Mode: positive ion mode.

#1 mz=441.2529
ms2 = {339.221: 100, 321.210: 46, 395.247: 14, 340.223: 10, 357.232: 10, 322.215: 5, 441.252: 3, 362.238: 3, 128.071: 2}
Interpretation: Neutral losses: CH2O2 to 395.247. Formula candidates: C21H37N4O4S+ (score 0.42, explains 85%). tR 7.9 min.

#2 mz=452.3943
ms2 = {89.060: 100, 133.086: 45, 71.086: (25, "C5H11+"), 57.070: (21, "C4H9+"), 85.101: (19, "C6H13+"), 239.149: (16, "C10H23O6+"), 435.369: (13, "C24H51O6+"), 107.070: (6, "C4H11O3+"), 177.113: 6, 155.069: 5, 407.005: 4, 163.134: (4, "C8H19O3+"), 143.036: 4, 148.115: 4}
Interpretation: [M+NH4]+ of C24H50O6; a weak lead is CCCCCCCCCCCCCCOCCOCCOCCOCCOCCO or something close to it. Likely class: Organooxygen compounds. tR 7.9 min.
Candidates for C24H50O6 [M+NH4]+, with the chance of each: CCCCCCCCCCCCCCOCCOCCOCCOCCOCCO (0.66); none of these (0.34)

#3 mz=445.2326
ms2 = {373.212: (100, "C17H35NaO5P+"), 445.233: (66, "C20H39NaO7P+ (precursor)"), 374.215: 12}
Interpretation: Tentative composition C20H39NaO7P+. A better scan would help confirm this. tR 8.0 min.

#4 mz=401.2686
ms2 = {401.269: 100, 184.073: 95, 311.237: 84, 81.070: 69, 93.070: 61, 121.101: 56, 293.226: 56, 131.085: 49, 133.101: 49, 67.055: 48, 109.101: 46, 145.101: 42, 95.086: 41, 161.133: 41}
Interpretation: Fragments with one fitting formula: 161.133 C12H17+, 145.101 C11H13+, 133.101 C10H13+, 131.085 C10H11+, 121.101 C9H13+, 109.101 C8H13+, 95.086 C7H11+, 93.070 C7H9+, 81.070 C6H9+, 67.055 C5H7+. tR 8.0 min.

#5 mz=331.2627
ms2 = {331.263: (100, "C22H35O2+ (precursor)"), 95.086: (53, "C7H11+"), 81.070: (52, "C6H9+"), 133.101: (44, "C10H13+"), 161.133: (37, "C12H17+"), 121.101: (37, "C9H13+"), 67.055: (36, "C5H7+"), 119.086: (36, "C9H11+"), 135.117: (35, "C10H15+"), 109.101: (35, "C8H13+"), 93.070: (31, "C7H9+"), 147.117: (30, "C11H15+"), 91.054: (28, "C7H7+"), 149.060: (28, "C9H9O2+")}
Interpretation: Tentatively the lipid FA 22:4;O (C22H36O3, [M+H-H2O]+). tR 8.0 min.

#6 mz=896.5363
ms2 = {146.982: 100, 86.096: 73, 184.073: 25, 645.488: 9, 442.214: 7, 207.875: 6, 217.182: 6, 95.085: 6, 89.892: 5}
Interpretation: Fragments with one fitting formula: 95.085 C7H11+, 86.096 C5H12N+. tR 8.0 min.

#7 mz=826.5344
ms2 = {146.982: (100, "C2H5NaO4P+"), 184.073: 99, 86.097: (87, "C5H12N+"), 643.469: 29, 767.462: (10, "C43H69NaO8P+"), 81.070: (9, "C6H9+"), 67.055: (8, "C5H7+"), 93.070: (8, "C7H9+"), 644.473: 8, 95.085: (8, "C7H11+"), 79.055: (7, "C6H7+"), 71.073: 7, 91.054: (6, "C7H7+"), 185.077: 6}
Interpretation: Tentative composition C46H78NNaO8P+. Likely class: Glycerophospholipids. tR 8.0 min.

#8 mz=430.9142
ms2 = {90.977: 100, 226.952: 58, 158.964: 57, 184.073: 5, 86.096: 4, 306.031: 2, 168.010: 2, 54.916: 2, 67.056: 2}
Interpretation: Probably not a sample metabolite as such: salt cluster ion, C6H6O12Na7+. tR 8.0 min.

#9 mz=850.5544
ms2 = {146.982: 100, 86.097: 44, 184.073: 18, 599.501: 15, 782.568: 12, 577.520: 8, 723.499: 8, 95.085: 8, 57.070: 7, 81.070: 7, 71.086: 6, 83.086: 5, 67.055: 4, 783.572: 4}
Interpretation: Fragments with one fitting formula: 95.085 C7H11+, 86.097 C5H12N+, 81.070 C6H9+, 71.086 C5H11+, 57.070 C4H9+. tR 8.0 min.

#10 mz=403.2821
ms2 = {385.271: (100, "C23H38NaO3+"), 403.281: (99, "C23H40NaO4+ (precursor)"), 148.076: 17, 386.274: 16, 184.073: (13, "C9H12O4+•"), 90.977: 5, 129.018: (5, "C5H5O4+"), 86.097: 4, 85.122: 4, 57.071: 4, 269.890: 4, 257.924: 4, 81.070: 4, 305.226: 3}
Interpretation: Tentative composition C23H40NaO4+. A better scan would help confirm this. tR 8.0 min.

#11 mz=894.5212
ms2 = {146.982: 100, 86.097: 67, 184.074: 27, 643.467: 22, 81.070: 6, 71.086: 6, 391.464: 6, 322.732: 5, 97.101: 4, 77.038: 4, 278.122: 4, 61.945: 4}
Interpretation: Fragments with one fitting formula: 86.097 C5H12N+, 81.070 C6H9+, 71.086 C5H11+. tR 8.0 min.

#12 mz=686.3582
ms2 = {181.026: (100, "C5H10O5P+"), 369.183: (85, "C19H30O5P+"), 83.049: (63, "C5H7O+"), 669.332: (50, "C34H55O9P2+"), 313.120: (40, "C15H22O5P+"), 613.269: (25, "C30H47O9P2+"), 189.031: (24, "C7H10O4P+"), 227.047: (19, "C10H12O4P+"), 557.208: (15, "C26H39O9P2+"), 245.093: (13, "C11H18O4P+"), 57.070: (12, "C4H9+"), 283.108: (12, "C14H20O4P+"), 670.333: 9, 147.117: (9, "C11H15+")}
Interpretation: C34H58NO9P2+; most likely C34H54O9P2 as [M+NH4]+. No structure assigned. tR 8.0 min.

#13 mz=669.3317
ms2 = {181.026: (100, "C5H10O5P+"), 369.183: (59, "C19H30O5P+"), 83.049: (52, "C5H7O+"), 313.119: (38, "C15H22O5P+"), 189.031: (24, "C7H10O4P+"), 669.334: (24, "C34H55O9P2+ (precursor)"), 613.271: (22, "C30H47O9P2+"), 557.207: (16, "C26H39O9P2+"), 57.070: (13, "C4H9+"), 227.047: (12, "C10H12O4P+"), 283.108: (12, "C14H20O4P+"), 147.117: (7, "C11H15+"), 370.184: 5, 245.092: 4}
Interpretation: C34H55O9P2+; most likely C34H54O9P2 as [M+H]+. No structure assigned. tR 8.0 min.
Candidates for C34H54O9P2 [M+H]+, with the chance of each: COP(=O)(OCC1(CO)COP(=O)(Oc2ccc(C(C)(C)C)cc2C(C)(C)C)OC1)Oc1ccc(C(C)(C)C)cc1C(C)(C)C (in silico) (0.19); none of these (0.81)

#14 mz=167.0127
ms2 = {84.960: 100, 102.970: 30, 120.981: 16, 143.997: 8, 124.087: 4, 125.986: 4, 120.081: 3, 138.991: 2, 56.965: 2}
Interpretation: Likely inorganic or metal-containing ion. tR 8.0 min.

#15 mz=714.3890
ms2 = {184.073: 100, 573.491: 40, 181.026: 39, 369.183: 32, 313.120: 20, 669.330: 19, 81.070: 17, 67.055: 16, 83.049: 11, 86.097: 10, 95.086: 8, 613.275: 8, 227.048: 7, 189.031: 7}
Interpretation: Neutral losses: C2H7N to 669.330. Fragments with one fitting formula: 95.086 C7H11+, 86.097 C5H12N+, 83.049 C5H7O+, 81.070 C6H9+, 67.055 C5H7+. tR 8.0 min.

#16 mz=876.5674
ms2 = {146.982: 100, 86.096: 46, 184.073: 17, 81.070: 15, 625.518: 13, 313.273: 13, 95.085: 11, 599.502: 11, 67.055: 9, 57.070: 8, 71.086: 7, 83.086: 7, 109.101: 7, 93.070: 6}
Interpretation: Fragments with one fitting formula: 109.101 C8H13+, 95.085 C7H11+, 93.070 C7H9+, 86.096 C5H12N+, 83.086 C6H11+, 81.070 C6H9+, 71.086 C5H11+, 67.055 C5H7+, 57.070 C4H9+. tR 8.1 min.

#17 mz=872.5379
ms2 = {146.982: (100, "C2H5NaO4P+"), 86.097: (76, "C5H12N+"), 184.074: 42, 621.484: 24, 95.086: (10, "C7H11+"), 622.489: 5, 71.086: (5, "C5H11+"), 57.070: (5, "C4H9+"), 745.475: 4, 804.547: 4, 67.055: 4, 844.995: 3, 313.273: 3, 71.073: 3}
Interpretation: Tentative composition C47H80NNaO10P+. Another ion of the same compound would help confirm this. tR 8.1 min.

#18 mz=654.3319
ms2 = {581.243: (100, "C29H43O8P2+"), 337.023: (81, "C11H15O8P2+"), 637.306: (72, "C33H51O8P2+"), 525.180: (51, "C25H35O8P2+"), 393.086: (39, "C15H23O8P2+"), 57.070: (38, "C4H9+"), 147.117: (35, "C11H15+"), 83.049: (21, "C5H7O+"), 582.246: 18, 469.117: (17, "C21H27O8P2+"), 239.047: (14, "C11H12O4P+"), 638.309: 14, 526.184: 7, 338.027: 5}
Interpretation: Tentatively CC(C)(C)c1ccc(OP2(=O)OCC3(CO2)COP(=O)(Oc2ccc(C(C)(C)C)cc2C(C)(C)C)OC3)c(C(C)(C)C)c1 (C33H50O8P2, [M+NH4]+). tR 8.1 min.
Candidates for C33H50O8P2 [M+NH4]+, with the chance of each: CC(C)(C)c1ccc(OP2(=O)OCC3(CO2)COP(=O)(Oc2ccc(C(C)(C)C)cc2C(C)(C)C)OC3)c(C(C)(C)C)c1 (0.64); none of these (0.36)

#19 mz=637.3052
ms2 = {581.243: (100, "C29H43O8P2+"), 337.023: (97, "C11H15O8P2+"), 57.070: (57, "C4H9+"), 525.180: (54, "C25H35O8P2+"), 147.117: (46, "C11H15+"), 393.086: (41, "C15H23O8P2+"), 83.049: (35, "C5H7O+"), 637.306: (22, "C33H51O8P2+ (precursor)"), 469.118: (19, "C21H27O8P2+"), 239.047: (18, "C11H12O4P+"), 582.247: 15, 159.081: (8, "C11H11O+"), 526.184: 7, 141.070: (6, "C11H9+")}
Interpretation: Tentative composition C33H51O8P2+. tR 8.1 min.
Candidates for C33H50O8P2 [M+H]+, with the chance of each: CC(C)(C)c1ccc(OP2(=O)OCC3(CO2)COP(=O)(Oc2ccc(C(C)(C)C)cc2C(C)(C)C)OC3)c(C(C)(C)C)c1 (0.49); none of these (0.51)

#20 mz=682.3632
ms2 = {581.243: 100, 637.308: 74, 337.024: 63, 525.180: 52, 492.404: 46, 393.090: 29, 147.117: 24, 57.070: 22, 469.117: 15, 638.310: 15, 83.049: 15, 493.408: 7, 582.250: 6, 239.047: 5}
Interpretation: Neutral losses: C2H7N to 637.308. Fragments with one fitting formula: 147.117 C11H15+, 83.049 C5H7O+, 57.070 C4H9+. tR 8.1 min.

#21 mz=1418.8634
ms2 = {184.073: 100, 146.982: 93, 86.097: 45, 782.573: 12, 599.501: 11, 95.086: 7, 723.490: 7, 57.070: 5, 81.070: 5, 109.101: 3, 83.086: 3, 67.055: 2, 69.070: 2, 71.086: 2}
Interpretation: Fragments with one fitting formula: 95.086 C7H11+, 86.097 C5H12N+, 57.070 C4H9+. tR 8.1 min.

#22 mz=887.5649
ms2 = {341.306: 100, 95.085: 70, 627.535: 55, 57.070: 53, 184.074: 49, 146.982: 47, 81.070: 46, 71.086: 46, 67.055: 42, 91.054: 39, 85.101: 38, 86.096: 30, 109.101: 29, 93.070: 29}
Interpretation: Fragments with one fitting formula: 109.101 C8H13+, 95.085 C7H11+, 93.070 C7H9+, 91.054 C7H7+, 86.096 C5H12N+, 85.101 C6H13+, 81.070 C6H9+, 71.086 C5H11+, 67.055 C5H7+, 57.070 C4H9+. Possible markers: 91.054 (benzyl or tropylium). tR 8.1 min.

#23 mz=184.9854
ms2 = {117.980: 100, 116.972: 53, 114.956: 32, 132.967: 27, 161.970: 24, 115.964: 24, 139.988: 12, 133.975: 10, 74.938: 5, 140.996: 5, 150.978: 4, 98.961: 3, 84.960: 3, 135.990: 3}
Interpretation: Likely inorganic or metal-containing ion. tR 8.1 min.

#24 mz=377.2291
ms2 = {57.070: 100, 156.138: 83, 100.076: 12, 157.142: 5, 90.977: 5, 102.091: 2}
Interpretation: Fragments with one fitting formula: 156.138 C9H18NO+, 100.076 C5H10NO+, 57.070 C4H9+. Formula candidates: C17H33N2O7+ (score 0.10, explains 76%). tR 8.1 min.

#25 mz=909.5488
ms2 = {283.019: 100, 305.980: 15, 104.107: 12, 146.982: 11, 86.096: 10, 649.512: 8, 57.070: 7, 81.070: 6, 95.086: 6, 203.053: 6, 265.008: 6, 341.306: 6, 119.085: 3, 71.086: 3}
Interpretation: Fragments with one fitting formula: 104.107 C5H14NO+, 95.086 C7H11+, 86.096 C5H12N+, 81.070 C6H9+, 57.070 C4H9+. tR 8.2 min.

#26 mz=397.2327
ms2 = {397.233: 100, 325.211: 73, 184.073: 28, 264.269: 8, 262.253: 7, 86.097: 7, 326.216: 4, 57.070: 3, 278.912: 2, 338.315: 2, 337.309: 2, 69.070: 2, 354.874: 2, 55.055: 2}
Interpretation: Formula candidates: C20H33N2O6+ (score 0.62, explains 63%). Top candidate: [M+H]+ of C20H32N2O6. If C20H33N2O6+: fragment formulas: 325.211 C17H29N2O4+, 262.253 C18H32N+, 86.097 C5H12N+. tR 8.2 min.

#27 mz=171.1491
ms2 = {171.149: (100, "C9H19N2O+ (precursor)"), 89.071: (80, "C3H9N2O+"), 72.045: (49, "C3H6NO+"), 83.086: (14, "C6H11+"), 130.061: 10, 88.953: 9, 148.977: 8, 55.055: 3, 130.966: 2, 62.982: 2, 100.112: 2}
Interpretation: C9H19N2O+; most likely C9H18N2O as [M+H]+. No structure assigned. tR 8.2 min.
Candidates for C9H18N2O [M+H]+, with the chance of each: 3-Cyclohexyl-1,1-dimethylurea, CN(C)C(=O)NC1CCCCC1 (0.28); none of these (0.72)

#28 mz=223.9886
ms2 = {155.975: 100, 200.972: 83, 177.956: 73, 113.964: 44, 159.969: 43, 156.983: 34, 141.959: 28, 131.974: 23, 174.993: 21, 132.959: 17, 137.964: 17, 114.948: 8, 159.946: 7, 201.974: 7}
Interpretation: Likely inorganic or metal-containing ion. tR 8.2 min.

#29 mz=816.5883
ms2 = {184.073: 100, 86.097: (38, "C5H12N+"), 146.982: (35, "C2H5NaO4P+"), 185.077: 14, 69.070: (12, "C5H9+"), 83.086: (10, "C6H11+"), 97.101: (7, "C7H13+"), 57.070: (7, "C4H9+"), 125.000: 6, 55.055: (5, "C4H7+"), 186.078: 5, 757.515: (4, "C43H75NaO7P+"), 633.522: 4, 111.117: 4}
Interpretation: Tentative composition C46H84NNaO7P+. Likely class: Glycerophospholipids. tR 8.2 min.
